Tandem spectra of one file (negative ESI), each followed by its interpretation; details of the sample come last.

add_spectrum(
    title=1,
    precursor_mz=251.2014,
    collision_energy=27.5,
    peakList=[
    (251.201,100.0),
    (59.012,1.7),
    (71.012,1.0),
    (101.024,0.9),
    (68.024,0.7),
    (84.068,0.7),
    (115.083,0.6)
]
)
C16H27O2-; most likely C16H28O2 as [M-H]-. No structure assigned.

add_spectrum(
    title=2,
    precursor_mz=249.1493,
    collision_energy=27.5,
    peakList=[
    (249.149,100.0,"C15H21O3- (precursor)"),
    (69.033,37.5),
    (231.139,37.5,"C15H19O2- loss of H2O"),
    (221.154,17.0,"C14H21O2- loss of CO"),
    (205.159,15.9,"C14H21O- loss of CO2"),
    (59.012,11.6),
    (205.123,10.5,"C13H17O2- loss of C2H4O"),
    (193.122,9.1),
    (167.107,5.0,"C10H15O2- loss of C5H6O"),
    (187.149,4.1,"C14H19- loss of CH2O3"),
    (83.049,3.9),
    (95.049,3.9),
    (149.132,3.8),
    (207.967,3.8),
    (232.142,3.5),
    (130.942,3.2),
    (165.956,3.2),
    (97.065,3.1),
    (68.024,2.5),
    (103.919,2.1),
    (203.142,2.0),
    (134.072,1.9),
    (161.132,1.9),
    (111.080,1.8),
    (179.107,1.7),
    (107.085,1.6),
    (109.065,1.6),
    (71.049,1.5)
]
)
Ion formula probably C15H21O3-. The call may need more than this one scan.

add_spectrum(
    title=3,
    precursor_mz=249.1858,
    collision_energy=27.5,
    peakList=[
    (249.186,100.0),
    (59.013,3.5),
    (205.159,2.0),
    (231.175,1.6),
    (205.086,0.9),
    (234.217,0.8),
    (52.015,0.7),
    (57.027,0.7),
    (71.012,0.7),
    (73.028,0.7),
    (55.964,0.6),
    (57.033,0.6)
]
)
C16H25O2-; most likely C16H26O2 as [M-H]-. No structure assigned.

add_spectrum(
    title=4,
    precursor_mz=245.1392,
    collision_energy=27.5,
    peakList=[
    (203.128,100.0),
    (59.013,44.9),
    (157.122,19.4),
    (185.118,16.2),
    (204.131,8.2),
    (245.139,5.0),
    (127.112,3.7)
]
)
Precursor loses C2H2O to 203.128, C2H4O2 to 185.118.

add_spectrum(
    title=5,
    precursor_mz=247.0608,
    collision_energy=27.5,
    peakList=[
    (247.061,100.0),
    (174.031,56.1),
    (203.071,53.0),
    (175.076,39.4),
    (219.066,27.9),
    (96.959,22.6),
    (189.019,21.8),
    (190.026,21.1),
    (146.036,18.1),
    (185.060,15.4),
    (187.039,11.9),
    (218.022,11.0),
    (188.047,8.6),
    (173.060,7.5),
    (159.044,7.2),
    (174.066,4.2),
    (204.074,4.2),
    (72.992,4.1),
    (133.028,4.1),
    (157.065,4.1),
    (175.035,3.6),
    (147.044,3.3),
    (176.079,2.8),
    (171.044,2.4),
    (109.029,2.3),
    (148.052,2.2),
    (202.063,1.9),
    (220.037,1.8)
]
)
Precursor loses CO to 219.066, CO2 to 203.071, C2H4O2 to 187.039, C2H2O3 to 173.060.

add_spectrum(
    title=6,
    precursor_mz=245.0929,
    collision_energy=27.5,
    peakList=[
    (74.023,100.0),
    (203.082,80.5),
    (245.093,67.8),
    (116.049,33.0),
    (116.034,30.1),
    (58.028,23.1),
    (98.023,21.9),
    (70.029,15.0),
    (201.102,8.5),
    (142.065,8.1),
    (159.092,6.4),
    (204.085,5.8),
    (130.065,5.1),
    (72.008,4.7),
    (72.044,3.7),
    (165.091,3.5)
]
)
Ion formula probably C13H13N2O3-. The call may need more than this one scan.

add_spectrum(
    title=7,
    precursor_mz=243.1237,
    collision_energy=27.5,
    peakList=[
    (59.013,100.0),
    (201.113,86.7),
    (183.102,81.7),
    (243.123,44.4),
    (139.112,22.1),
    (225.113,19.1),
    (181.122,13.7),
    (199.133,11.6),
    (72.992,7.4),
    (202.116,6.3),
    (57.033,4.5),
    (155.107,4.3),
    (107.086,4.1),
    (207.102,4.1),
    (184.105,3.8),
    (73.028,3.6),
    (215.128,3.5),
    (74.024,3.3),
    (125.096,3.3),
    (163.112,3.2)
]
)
Precursor loses H2O to 225.113, C2H2O to 201.113, CO2 to 199.133, C2H4O2 to 183.102.

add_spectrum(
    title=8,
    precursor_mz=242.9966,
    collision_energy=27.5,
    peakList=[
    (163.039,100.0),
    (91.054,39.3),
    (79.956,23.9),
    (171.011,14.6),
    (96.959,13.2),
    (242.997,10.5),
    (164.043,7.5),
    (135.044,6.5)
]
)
Ion formula probably C9H7O6S-. The call may need more than this one scan.

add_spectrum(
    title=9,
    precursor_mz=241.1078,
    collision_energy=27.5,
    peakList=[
    (197.118,100.0,"C11H17O3- loss of CO2"),
    (241.108,73.7,"C12H17O5- (precursor)"),
    (179.107,7.0),
    (198.121,6.7),
    (71.049,5.2),
    (223.097,3.5)
]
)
Ion formula probably C12H17O5-. The call may need more than this one scan.

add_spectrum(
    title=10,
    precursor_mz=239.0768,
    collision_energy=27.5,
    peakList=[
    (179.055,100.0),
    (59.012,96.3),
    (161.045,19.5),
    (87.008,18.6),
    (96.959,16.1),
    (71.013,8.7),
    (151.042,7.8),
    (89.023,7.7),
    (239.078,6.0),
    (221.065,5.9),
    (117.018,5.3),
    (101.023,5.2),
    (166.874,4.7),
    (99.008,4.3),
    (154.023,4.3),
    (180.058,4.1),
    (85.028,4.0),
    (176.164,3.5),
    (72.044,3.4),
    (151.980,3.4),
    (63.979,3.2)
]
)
Precursor loses C2H4O2 to 179.055, C6H12O6 to 59.012.

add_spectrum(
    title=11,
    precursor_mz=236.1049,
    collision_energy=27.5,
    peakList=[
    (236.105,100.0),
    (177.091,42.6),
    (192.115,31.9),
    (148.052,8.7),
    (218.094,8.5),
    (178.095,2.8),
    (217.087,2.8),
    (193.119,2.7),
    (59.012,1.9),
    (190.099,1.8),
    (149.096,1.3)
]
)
Precursor loses H2O to 218.094, CO2 to 192.115.

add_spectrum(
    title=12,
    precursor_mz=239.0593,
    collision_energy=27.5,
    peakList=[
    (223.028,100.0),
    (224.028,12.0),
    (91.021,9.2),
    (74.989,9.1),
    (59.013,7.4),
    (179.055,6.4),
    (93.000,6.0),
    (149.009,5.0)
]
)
Ranked ion formulas (unconfirmed): C8H15O6S- (score 0.20, explains 30%).

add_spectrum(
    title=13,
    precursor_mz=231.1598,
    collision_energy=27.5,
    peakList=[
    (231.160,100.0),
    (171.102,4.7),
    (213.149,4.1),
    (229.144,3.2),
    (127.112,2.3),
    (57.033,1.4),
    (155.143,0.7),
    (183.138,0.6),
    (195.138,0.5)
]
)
Precursor loses H2O to 213.149, 2 H2O to 195.138.

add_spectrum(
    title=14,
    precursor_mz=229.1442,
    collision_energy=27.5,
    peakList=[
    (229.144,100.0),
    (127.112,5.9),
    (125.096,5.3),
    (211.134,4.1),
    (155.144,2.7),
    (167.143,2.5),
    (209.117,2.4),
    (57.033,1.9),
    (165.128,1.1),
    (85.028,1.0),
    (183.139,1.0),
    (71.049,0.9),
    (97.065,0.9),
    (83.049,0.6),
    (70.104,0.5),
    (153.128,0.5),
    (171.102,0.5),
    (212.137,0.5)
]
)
Precursor loses H2O to 211.134, CH2O2 to 183.139, CH2O2 + H2O to 165.128, C2H2O3 to 155.144.

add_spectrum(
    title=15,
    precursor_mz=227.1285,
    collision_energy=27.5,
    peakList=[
    (209.118,100.0,"C12H17O3- loss of H2O"),
    (210.121,10.4),
    (83.049,7.7),
    (163.112,6.2),
    (165.128,4.9),
    (84.020,3.5)
]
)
Ion formula probably C12H19O4-. The call may need more than this one scan.

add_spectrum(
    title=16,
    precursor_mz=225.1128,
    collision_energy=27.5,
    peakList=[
    (225.113,100.0,"C12H17O4- (precursor)"),
    (207.102,93.7,"C12H15O3- loss of H2O"),
    (181.123,70.5,"C11H17O2- loss of CO2"),
    (109.065,35.7),
    (163.112,28.6,"C11H15O- loss of CH2O3"),
    (73.028,13.3),
    (97.028,12.3),
    (59.013,12.1),
    (208.106,8.5),
    (135.080,5.9),
    (81.033,5.3),
    (182.126,5.3),
    (142.026,5.1),
    (83.049,4.2),
    (110.036,3.4),
    (121.065,3.3),
    (95.049,3.0)
]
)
Ion formula probably C12H17O4-. The call may need more than this one scan.

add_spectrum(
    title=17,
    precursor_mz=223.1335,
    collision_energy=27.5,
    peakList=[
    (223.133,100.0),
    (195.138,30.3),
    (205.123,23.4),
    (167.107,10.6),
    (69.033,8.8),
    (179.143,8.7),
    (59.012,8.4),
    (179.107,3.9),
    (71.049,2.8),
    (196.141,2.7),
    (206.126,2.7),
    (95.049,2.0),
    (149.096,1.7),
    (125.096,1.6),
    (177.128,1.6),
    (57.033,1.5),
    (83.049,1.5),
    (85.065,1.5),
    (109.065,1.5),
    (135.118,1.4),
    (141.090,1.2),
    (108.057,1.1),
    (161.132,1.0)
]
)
Precursor loses H2O to 205.123, CO to 195.138, CO2 to 179.143.

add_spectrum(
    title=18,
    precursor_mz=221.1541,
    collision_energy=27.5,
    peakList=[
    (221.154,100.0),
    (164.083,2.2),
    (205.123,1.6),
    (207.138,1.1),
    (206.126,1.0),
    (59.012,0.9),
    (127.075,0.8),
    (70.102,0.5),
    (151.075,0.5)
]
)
Ion formula C14H21O2-; adduct and structure open.

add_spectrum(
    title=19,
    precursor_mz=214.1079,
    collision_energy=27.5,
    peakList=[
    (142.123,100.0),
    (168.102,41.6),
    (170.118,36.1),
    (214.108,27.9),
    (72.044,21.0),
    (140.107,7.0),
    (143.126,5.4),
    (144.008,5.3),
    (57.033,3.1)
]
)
Precursor loses CO2 to 170.118, CH2O2 to 168.102.

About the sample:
Source given for the study: Vachellia farnesiana
MS platform: Q Exactive
Title: Reference metabolome of Vachellia farnesiana, several tissues, redundant spectra removed
